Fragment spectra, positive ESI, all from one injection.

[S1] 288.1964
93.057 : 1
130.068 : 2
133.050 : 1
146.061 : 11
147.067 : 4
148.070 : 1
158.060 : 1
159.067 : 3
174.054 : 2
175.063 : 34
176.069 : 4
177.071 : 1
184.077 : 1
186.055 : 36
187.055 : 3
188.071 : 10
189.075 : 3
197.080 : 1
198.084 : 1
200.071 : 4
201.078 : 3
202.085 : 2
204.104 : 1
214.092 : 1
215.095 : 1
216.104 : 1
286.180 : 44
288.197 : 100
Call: Reads as calcium adduct ion (CaC17H30N+). Eluted at 323 s.

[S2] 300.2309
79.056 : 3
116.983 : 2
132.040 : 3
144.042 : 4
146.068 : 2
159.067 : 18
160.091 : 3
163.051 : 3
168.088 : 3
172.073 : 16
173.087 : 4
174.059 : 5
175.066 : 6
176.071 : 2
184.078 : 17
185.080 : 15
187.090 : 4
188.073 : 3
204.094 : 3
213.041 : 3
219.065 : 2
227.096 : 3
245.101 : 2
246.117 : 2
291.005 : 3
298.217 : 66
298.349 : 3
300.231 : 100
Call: Best ion formula, uncertain: C20H30NO+. This scan alone may not settle the call. Eluted at 311 s.

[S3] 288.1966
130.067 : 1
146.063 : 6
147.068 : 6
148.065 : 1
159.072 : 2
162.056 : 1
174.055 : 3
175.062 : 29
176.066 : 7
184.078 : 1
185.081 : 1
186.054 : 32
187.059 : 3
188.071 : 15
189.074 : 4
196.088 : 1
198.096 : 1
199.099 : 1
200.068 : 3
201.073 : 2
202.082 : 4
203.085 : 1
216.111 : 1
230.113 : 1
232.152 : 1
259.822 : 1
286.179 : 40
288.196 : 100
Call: Composition C18H26NO2+; not identified further. Eluted at 321 s.

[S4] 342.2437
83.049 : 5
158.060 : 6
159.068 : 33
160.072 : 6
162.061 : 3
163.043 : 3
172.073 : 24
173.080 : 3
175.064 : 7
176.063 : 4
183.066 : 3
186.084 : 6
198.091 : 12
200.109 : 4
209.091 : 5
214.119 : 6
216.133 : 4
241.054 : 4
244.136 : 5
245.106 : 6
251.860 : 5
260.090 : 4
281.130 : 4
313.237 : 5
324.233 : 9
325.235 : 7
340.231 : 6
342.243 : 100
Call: Composition C22H32NO2+; not identified further. Eluted at 315 s.

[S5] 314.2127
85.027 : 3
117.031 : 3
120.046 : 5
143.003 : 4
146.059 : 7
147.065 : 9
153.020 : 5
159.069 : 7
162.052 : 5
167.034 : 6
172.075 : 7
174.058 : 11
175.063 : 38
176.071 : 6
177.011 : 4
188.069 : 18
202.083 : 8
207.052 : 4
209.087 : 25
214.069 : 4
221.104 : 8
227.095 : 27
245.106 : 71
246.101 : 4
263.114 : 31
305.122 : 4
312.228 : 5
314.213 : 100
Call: Reads as calcium adduct ion (CaC16H34O3+). Eluted at 315 s.

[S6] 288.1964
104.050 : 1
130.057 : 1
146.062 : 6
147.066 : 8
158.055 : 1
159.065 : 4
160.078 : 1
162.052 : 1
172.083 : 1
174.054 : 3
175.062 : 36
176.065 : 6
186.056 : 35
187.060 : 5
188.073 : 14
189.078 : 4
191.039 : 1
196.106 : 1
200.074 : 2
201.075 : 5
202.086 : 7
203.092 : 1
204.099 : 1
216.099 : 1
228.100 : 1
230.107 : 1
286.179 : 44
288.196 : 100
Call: Composition C18H26NO2+; not identified further. Eluted at 325 s.

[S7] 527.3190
169.047 : 12 "C6H10NaO4+"
187.062 : 8 "C8H11O5+"
201.007 : 4
203.092 : 4 "C9H15O5+"
211.132 : 46
213.125 : 4
221.034 : 4
221.107 : 6
227.093 : 5 "C11H15O5+"
245.033 : 7
245.104 : 4 "C11H17O6+"
263.042 : 11
263.117 : 12
281.130 : 4
305.127 : 6 "C13H21O8+"
306.127 : 5
317.128 : 4
331.144 : 6
357.188 : 67
358.190 : 8
381.261 : 62 "C20H38NaO5+"
382.261 : 11
397.220 : 4 "C19H34NaO7+"
409.172 : 6
415.245 : 5
416.238 : 4
433.240 : 6
527.321 : 100 "precursor"
Call: Likely Rha-C10-C10, CCCCCCCC(CC(=O)O)OC(=O)CC(CCCCCCC)OC1OC(C)C(O)C(O)C1O or a close isomer (C26H48O9, [M+Na]+). Eluted at 310 s.
Possible structures for C26H48O9 [M+Na]+ (probability): Rha-C10-C10, CCCCCCCC(CC(=O)O)OC(=O)CC(CCCCCCC)OC1OC(C)C(O)C(O)C1O (0.77); not listed (0.23)

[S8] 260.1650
130.063 : 2
133.053 : 2
142.060 : 2
146.057 : 7
147.067 : 6
148.067 : 1
158.060 : 2 "C10H8NO+"
159.055 : 2
162.054 : 1 "C9H8NO2+ (C7H14 lost)"
175.064 : 32
176.066 : 5
178.082 : 1
181.063 : 1
184.068 : 2
186.055 : 3
187.055 : 1
188.072 : 6 "C11H10NO2+ (C5H12 lost)"
189.075 : 5
190.084 : 1
198.919 : 2
200.071 : 1
212.131 : 1
215.084 : 1
226.995 : 2
236.935 : 2
254.935 : 2
258.147 : 6
260.165 : 100 "precursor"
Call: C16H22NO2+; most likely C16H21NO2 as [M+H]+. No structure assigned. This scan alone may not settle the call. Eluted at 319 s.
Possible structures for C16H21NO2 [M+H]+ (probability): 2-heptyl-3-hydroxy-4(1H)-Quinolone, CCCCCCCc1nc2ccccc2c(O)c1O (0.29); not listed (0.71)

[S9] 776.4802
85.025 : 10
111.042 : 9 "C6H7O2+"
129.053 : 9 "C6H9O3+"
153.128 : 9 "C10H17O+"
170.995 : 9
177.000 : 9
203.018 : 9 "C7H7O7+"
245.108 : 16
263.045 : 12
263.113 : 14 "C11H19O7+"
287.111 : 14 "C13H19O7+"
290.152 : 19 "C20H20NO+"
305.132 : 9 "C24H17+"
317.130 : 10 "C25H17+"
331.144 : 10
357.206 : 11 "C22H29O4+"
366.212 : 13 "C16H32NO8+"
373.217 : 12 "C26H29O2+"
391.165 : 20
397.225 : 12
409.174 : 38
415.242 : 16 "C32H31+"
433.249 : 9
451.277 : 20
543.283 : 73 "C27H43O11+"
544.286 : 14
561.291 : 100 "C27H45O12+"
562.297 : 21
Call: Best ion formula, uncertain: C39H70NO14+. Eluted at 315 s.

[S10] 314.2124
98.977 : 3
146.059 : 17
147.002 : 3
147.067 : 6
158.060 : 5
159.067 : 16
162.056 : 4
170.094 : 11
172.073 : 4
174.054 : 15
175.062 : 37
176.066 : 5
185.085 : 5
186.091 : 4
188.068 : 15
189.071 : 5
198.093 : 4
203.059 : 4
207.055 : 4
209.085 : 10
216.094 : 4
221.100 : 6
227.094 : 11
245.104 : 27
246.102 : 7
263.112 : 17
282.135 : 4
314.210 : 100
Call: Best ion formula, uncertain: C20H28NO2+. Eluted at 313 s.

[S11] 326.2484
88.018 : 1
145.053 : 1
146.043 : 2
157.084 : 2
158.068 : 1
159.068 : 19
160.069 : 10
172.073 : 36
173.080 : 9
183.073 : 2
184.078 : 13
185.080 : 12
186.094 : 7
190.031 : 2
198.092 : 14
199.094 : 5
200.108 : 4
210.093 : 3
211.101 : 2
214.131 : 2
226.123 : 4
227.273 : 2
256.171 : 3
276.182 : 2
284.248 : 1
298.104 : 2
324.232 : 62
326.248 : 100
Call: C22H32NO+; most likely C22H31NO as [M+H]+. No structure assigned. Eluted at 315 s.

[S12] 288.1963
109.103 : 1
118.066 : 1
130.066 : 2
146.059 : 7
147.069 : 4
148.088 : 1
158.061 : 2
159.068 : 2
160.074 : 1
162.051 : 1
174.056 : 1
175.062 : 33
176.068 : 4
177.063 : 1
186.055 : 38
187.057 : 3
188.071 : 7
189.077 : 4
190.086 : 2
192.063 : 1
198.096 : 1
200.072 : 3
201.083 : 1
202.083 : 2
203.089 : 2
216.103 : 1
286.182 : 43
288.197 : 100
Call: Composition C18H26NO2+; not identified further. Eluted at 317 s.

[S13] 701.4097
85.029 : 6 "C4H5O2+"
147.064 : 6 "C6H11O4+"
166.998 : 4
191.021 : 4
203.025 : 6
211.128 : 17 "C10H20NaO3+"
221.032 : 9
239.167 : 5
245.031 : 7 "C9H9O8+"
263.043 : 5
313.108 : 4 "C18H17O5+"
315.104 : 74
331.148 : 5
333.124 : 9
357.188 : 7
371.235 : 5
385.222 : 5
409.290 : 75
410.294 : 18
411.300 : 5
503.239 : 24
504.253 : 10
531.270 : 4
555.347 : 27 "C28H52NaO9+"
556.347 : 5
565.245 : 4
571.304 : 5 "C27H48NaO11+"
701.412 : 100 "precursor"
Call: C34H62NaO13+; most likely C34H62O13 as [M+Na]+. No structure assigned. Likely class: Fatty Acyls. Eluted at 323 s.
Possible structures for C34H62O13 [M+Na]+ (probability): CCCCCCCCCC(CC(=O)O)OC(=O)CC(CCCCCCC)OC1OC(C)C(O)C(O)C1OC1OC(C)C(O)C(O)C1O (0.30); not listed (0.70)

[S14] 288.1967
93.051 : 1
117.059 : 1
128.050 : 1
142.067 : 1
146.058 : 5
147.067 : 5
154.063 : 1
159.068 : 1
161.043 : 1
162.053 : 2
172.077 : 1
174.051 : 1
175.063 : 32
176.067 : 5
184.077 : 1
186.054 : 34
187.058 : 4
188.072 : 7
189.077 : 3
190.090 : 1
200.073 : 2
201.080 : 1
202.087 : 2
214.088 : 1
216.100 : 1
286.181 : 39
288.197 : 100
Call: Composition C18H26NO2+; not identified further. Eluted at 310 s.

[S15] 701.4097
71.052 : 4
100.051 : 4
129.049 : 7
158.994 : 6 "C5H3O6+"
201.001 : 6
211.130 : 10 "C10H20NaO3+"
239.163 : 6
245.038 : 8
257.056 : 4
263.038 : 4
313.056 : 4
315.104 : 62
316.103 : 9
333.145 : 4
357.187 : 6
367.096 : 4
391.102 : 4
392.457 : 5
409.291 : 40
410.294 : 17
411.310 : 4
503.248 : 17
531.275 : 13
532.293 : 5
537.220 : 5
555.348 : 26 "C28H52NaO9+"
699.385 : 5
701.408 : 100 "precursor"
Call: Best ion formula, uncertain: C34H62NaO13+. Eluted at 321 s.
Possible structures for C34H62O13 [M+Na]+ (probability): CCCCCCCCCC(CC(=O)O)OC(=O)CC(CCCCCCC)OC1OC(C)C(O)C(O)C1OC1OC(C)C(O)C(O)C1O (0.07); CCCCCCCCCC(CC(=O)O)OC(=O)CC(CCCCCCC)OC1OC(C)C(O)C(O)C1(O)C1OC(C)C(O)C(O)C1O (0.04); CCCCCCCCCC(CC(=O)OC(CCCCCCC)CC(=O)O)OC1OC(C)C(O)C(O)C1OC1OC(C)C(O)C(O)C1O (0.03); not listed (0.86)

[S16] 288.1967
95.047 : 1
133.056 : 1
146.060 : 8 "C9H8NO+"
147.068 : 4
148.066 : 1
158.059 : 1
159.067 : 2
162.060 : 1
174.057 : 2 "C10H8NO2+"
175.062 : 31
176.069 : 5 "C10H10NO2+"
184.077 : 1
186.055 : 33
187.056 : 2
188.070 : 17 "C11H10NO2+"
189.076 : 4
190.081 : 1
198.093 : 1
200.075 : 1
200.929 : 1
201.074 : 2
202.085 : 4 "C12H12NO2+ (C6H14 lost)"
203.084 : 2
214.086 : 1
215.093 : 1
216.104 : 1
286.179 : 36
288.197 : 100 "precursor"
Call: Composition C18H26NO2+; not identified further. Likely class: Quinolines and derivatives. Eluted at 314 s.

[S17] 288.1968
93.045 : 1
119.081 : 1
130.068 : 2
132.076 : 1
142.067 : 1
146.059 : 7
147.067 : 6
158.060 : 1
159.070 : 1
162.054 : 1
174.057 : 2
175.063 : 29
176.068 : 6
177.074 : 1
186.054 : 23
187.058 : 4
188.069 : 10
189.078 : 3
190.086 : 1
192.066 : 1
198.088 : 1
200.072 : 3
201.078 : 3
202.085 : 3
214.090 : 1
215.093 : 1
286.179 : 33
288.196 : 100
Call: Composition C18H26NO2+; not identified further. Eluted at 312 s.

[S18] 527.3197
85.027 : 4
158.998 : 4
169.050 : 6 "C8H9O4+"
185.012 : 6
187.056 : 4
203.023 : 4
203.095 : 4
209.085 : 4
211.131 : 50
212.133 : 9
221.106 : 4
227.095 : 5
245.034 : 5
245.107 : 8
263.118 : 13
269.110 : 4
287.118 : 10
305.129 : 9
313.126 : 5 "C13H22NaO7+"
317.127 : 4
329.127 : 4
357.188 : 57
358.192 : 13
381.260 : 62 "C20H38NaO5+"
382.263 : 6
409.169 : 9
415.237 : 6 "C21H35O8+"
527.319 : 100 "precursor"
Call: Likely Rha-C10-C10, CCCCCCCC(CC(=O)O)OC(=O)CC(CCCCCCC)OC1OC(C)C(O)C(O)C1O or a close isomer (C26H48O9, [M+Na]+). Likely class: Fatty Acyls. Eluted at 316 s.
Possible structures for C26H48O9 [M+Na]+ (probability): Rha-C10-C10, CCCCCCCC(CC(=O)O)OC(=O)CC(CCCCCCC)OC1OC(C)C(O)C(O)C1O (0.74); CCCCCCCCC(OC(=O)CC(CCCCCCC)OC1OC(C)C(O)C(O)C1O)C(=O)O (0.04); not listed (0.22)

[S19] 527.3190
169.042 : 13
181.088 : 6
186.089 : 7
187.055 : 14
191.025 : 5
196.088 : 6
209.032 : 6
211.131 : 52
213.134 : 8
219.009 : 6
221.108 : 5
231.279 : 5
245.104 : 8 "C11H17O6+"
263.125 : 9
281.055 : 6
305.136 : 8
319.119 : 6
323.120 : 6
355.033 : 6
357.186 : 62 "C16H30NaO7+"
358.192 : 9
373.165 : 5
381.262 : 65
382.257 : 24
409.165 : 7
427.186 : 6
434.250 : 6
527.320 : 100 "precursor"
Call: [M+Na]+ of C26H48O9; a weak lead is Rha-C10-C10, CCCCCCCC(CC(=O)O)OC(=O)CC(CCCCCCC)OC1OC(C)C(O)C(O)C1O or something close to it. Eluted at 318 s.
Possible structures for C26H48O9 [M+Na]+ (probability): Rha-C10-C10, CCCCCCCC(CC(=O)O)OC(=O)CC(CCCCCCC)OC1OC(C)C(O)C(O)C1O (0.52); CC1OC(OCCCCCCCCCC(=O)OCCCCCCCCCC(=O)O)C(O)C(O)C1O (0.03); not listed (0.45)

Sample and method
Organism: Pseudomonas aeruginosa
Instrument: microTOF LC
Study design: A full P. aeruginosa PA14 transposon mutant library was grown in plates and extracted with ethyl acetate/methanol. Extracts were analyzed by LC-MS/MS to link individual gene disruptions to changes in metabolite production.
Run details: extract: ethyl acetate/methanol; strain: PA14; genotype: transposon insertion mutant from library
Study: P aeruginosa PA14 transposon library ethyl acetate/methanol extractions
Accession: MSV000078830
